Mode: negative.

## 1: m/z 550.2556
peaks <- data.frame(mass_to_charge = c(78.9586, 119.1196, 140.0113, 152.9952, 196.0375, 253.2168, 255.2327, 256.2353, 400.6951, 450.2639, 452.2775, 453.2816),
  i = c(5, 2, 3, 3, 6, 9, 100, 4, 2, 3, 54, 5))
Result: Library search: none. Formula candidates: C20H45N3O10PS-, score 0.28. Mass differences fit H3PO4 to 452.2775. Eluted at 1.4 min. Energy setting: 35.

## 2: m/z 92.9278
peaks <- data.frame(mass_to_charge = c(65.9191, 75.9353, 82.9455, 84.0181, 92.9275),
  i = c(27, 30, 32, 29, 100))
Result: Likely inorganic or metal-containing ion. Eluted at 1.9 min. Energy setting: 35.

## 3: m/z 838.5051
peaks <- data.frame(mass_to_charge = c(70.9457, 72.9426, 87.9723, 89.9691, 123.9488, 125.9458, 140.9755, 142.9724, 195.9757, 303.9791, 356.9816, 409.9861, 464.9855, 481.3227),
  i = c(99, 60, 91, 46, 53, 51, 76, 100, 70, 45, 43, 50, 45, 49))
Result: Likely multiply charged ion. This ion alone may not settle the call. The spectrum may be mixed. Eluted at 2.4 min. Energy setting: 35.

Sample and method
Source: Vibrio cholerae
Instrument: Thermo Fusion Orbitrap
Sample metadata: strain: N16961 background; method: hilic neg; material: bacterial cells
Title: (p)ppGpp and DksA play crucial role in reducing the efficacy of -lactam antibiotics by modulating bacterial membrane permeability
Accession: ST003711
